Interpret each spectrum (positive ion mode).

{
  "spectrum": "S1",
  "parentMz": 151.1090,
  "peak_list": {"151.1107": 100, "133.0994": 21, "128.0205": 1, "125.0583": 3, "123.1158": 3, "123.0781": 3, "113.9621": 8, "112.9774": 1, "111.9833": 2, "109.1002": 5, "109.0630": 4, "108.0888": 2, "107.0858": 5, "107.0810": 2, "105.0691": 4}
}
The ion is C10H15O+. Observed at 303 s.

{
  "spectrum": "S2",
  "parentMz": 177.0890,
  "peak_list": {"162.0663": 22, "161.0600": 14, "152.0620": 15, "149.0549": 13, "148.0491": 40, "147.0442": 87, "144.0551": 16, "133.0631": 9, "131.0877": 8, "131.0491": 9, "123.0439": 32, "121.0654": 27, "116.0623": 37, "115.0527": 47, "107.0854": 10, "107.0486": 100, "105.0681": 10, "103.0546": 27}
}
Best ion formula, uncertain: C11H13O2+. May be an in-source fragment. Observed at 310 s.
Peaks: 161.0600 C10H9O2+ (CH4 lost) | 147.0442 C9H7O2+ (C2H6 lost) | 131.0491 C9H7O+ (C2H6O lost) | 123.0439 C7H7O2+ (C4H6 lost) | 116.0623 C9H8+• | 107.0854 C8H11+ (C3H2O2 lost) | 107.0486 C7H7O+ (C4H6O lost) | 103.0546 C8H7+ (C3H6O2 lost)

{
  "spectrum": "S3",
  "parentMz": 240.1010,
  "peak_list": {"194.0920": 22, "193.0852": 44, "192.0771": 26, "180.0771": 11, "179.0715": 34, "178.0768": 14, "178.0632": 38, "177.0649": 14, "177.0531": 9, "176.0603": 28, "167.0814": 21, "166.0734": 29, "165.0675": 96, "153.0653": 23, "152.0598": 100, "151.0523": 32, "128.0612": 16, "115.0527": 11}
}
Best ion formula, uncertain: C15H14NO2+. Some main peaks are unassigned, so the spectrum may be mixed. Observed at 311 s.

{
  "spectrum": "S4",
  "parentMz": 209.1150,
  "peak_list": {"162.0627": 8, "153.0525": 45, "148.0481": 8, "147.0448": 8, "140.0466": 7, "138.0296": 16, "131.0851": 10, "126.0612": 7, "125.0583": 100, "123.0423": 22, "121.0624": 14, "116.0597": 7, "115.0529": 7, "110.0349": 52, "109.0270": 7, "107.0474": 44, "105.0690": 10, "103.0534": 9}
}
The ion is C12H17O3+. A better scan would help confirm this. Observed at 311 s.

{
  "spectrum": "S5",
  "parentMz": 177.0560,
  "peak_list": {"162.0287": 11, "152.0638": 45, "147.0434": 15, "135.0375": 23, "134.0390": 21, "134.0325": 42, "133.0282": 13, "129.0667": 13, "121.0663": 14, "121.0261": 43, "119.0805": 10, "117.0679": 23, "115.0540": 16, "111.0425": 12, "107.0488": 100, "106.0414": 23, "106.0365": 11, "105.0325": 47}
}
Best ion formula, uncertain: C10H9O3+. Some main peaks are unassigned, so the spectrum may be mixed. Observed at 315 s.

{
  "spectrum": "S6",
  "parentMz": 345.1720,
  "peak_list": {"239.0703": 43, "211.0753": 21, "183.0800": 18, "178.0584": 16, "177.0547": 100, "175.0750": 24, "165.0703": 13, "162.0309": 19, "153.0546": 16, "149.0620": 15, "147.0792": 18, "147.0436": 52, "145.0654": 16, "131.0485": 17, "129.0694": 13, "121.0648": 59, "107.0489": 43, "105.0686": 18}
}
Likely formula C20H24O5 ([M+H]+, ion C20H25O5+). Observed at 321 s.
Peaks: 211.0753 C14H11O2+ (C6H14O3 lost) | 183.0800 C13H11O+ (C7H14O4 lost) | 177.0547 C10H9O3+ (C10H16O2 lost) | 175.0750 C11H11O2+ (C9H14O3 lost) | 165.0703 C13H9+ (C7H16O5 lost) | 162.0309 C9H6O3+• | 153.0546 C8H9O3+ (C12H16O2 lost) | 147.0436 C9H7O2+ (C11H18O3 lost) | 145.0654 C10H9O+ | 131.0485 C9H7O+ | 129.0694 C10H9+ | 107.0489 C7H7O+

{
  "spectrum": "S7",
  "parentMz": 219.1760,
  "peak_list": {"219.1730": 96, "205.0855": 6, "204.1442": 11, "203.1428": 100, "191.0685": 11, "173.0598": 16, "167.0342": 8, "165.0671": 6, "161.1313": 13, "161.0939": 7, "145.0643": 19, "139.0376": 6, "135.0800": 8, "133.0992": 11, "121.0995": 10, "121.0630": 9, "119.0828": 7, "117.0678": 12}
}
Best ion formula, uncertain: C15H23O+. Observed at 322 s.
Peaks: 219.1730 precursor | 203.1428 C14H19O+ (CH4 lost) | 135.0800 C9H11O+ (C6H12 lost)

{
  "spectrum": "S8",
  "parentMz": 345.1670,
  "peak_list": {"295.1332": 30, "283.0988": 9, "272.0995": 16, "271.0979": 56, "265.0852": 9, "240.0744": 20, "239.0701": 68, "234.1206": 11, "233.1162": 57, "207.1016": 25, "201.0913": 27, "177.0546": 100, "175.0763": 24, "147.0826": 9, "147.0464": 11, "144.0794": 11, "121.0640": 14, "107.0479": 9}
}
Best ion formula, uncertain: C20H25O5+. A better scan would help confirm this. Observed at 323 s.
Peaks: 295.1332 C19H19O3+ (CH6O2 lost) | 265.0852 C17H13O3+ (C3H12O2 lost) | 233.1162 C14H17O3+ (C6H8O2 lost) | 207.1016 C12H15O3+ (C8H10O2 lost) | 201.0913 C13H13O2+ (C7H12O3 lost) | 177.0546 C10H9O3+ (C10H16O2 lost) | 175.0763 C11H11O2+ (C9H14O3 lost)

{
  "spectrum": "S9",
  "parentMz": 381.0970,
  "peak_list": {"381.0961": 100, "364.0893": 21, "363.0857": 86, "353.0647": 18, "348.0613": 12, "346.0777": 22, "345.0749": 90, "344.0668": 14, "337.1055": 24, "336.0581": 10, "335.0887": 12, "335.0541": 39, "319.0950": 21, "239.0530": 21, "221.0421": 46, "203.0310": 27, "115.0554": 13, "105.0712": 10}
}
Best ion formula, uncertain: C21H17O7+. Observed at 338 s.

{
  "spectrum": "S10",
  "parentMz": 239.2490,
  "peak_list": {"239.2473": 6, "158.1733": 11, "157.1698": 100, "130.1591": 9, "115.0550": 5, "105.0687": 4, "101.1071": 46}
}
Likely formula C15H30N2 ([M+H]+, ion C15H31N2+). Observed at 341 s.
Peaks: 239.2473 precursor | 157.1698 C9H21N2+ (C6H10 lost) | 130.1591 C8H20N+ (C7H11N lost) | 101.1071 C5H13N2+ (C10H18 lost)
Chance of each structure for C15H30N2 [M+H]+: CCCCN(C=NC1CCCCC1)CCCC (in silico) 0.18 | none of these 0.82

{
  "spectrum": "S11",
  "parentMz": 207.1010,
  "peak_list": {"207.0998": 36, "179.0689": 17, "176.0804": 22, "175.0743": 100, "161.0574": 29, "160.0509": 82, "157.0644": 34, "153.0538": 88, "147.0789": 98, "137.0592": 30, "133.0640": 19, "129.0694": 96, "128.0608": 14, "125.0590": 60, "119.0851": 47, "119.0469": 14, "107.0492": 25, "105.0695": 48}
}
Best ion formula, uncertain: C12H15O3+. Observed at 342 s.
Peaks: 207.0998 precursor | 157.0644 C11H9O+ (CH6O2 lost) | 153.0538 C8H9O3+ (C4H6 lost) | 137.0592 C8H9O2+ (C4H6O lost) | 133.0640 C9H9O+ (C3H6O2 lost) | 129.0694 C10H9+ (C2H6O3 lost) | 125.0590 C7H9O2+ (C5H6O lost) | 119.0851 C9H11+ (C3H4O3 lost) | 107.0492 C7H7O+ (C5H8O2 lost) | 105.0695 C8H9+ (C4H6O3 lost)
Chance of each structure for C12H14O3 [M+H]+: 2-methoxy-8a-methyl-5,8-dihydro-4aH-naphthalene-1,4-dione, COC1=CC(=O)C2CC=CCC2(C)C1=O 0.10 | none of these 0.90

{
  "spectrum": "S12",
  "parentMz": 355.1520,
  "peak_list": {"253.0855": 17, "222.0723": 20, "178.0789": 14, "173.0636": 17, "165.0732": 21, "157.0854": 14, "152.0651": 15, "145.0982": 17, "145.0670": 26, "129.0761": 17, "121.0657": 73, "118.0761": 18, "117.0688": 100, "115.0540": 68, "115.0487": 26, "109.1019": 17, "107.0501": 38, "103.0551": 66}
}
Best ion formula, uncertain: C19H24NaO5+. Observed at 365 s.
Peaks: 253.0855 C16H13O3+ (C3H11NaO2 lost) | 157.0854 C8H13O3+ (C11H11NaO2 lost) | 115.0540 C9H7+ | 109.1019 C8H13+ | 107.0501 C7H7O+ | 103.0551 C8H7+

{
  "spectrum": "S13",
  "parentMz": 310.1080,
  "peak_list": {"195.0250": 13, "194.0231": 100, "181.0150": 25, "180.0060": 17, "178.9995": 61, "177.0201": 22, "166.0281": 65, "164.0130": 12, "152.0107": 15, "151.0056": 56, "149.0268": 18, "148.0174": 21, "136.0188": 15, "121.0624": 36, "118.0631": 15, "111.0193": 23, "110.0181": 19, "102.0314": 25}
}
Reads as metal adduct ion. Observed at 367 s.

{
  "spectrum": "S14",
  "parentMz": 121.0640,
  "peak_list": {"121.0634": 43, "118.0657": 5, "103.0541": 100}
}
Best ion formula, uncertain: C8H9O+. Observed at 367 s.
Peaks: 103.0541 C8H7+ (H2O lost)

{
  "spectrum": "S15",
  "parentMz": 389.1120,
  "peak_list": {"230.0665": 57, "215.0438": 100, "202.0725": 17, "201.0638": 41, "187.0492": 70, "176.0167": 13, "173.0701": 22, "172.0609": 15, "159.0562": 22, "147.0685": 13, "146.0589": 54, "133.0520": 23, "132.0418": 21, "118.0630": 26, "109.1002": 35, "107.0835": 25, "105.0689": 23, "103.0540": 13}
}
Best ion formula, uncertain: C20H16F3N2O3+. Observed at 375 s.

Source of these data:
Study organism: Fungus from Brazilian amazon
Mass spectrometer: Xevo G2-S QTof
Run details: setting: Brazilian Amazon; method: Xevo G2-S QTof
Dataset: Metabolomic of Fungus from Brazilian amazon
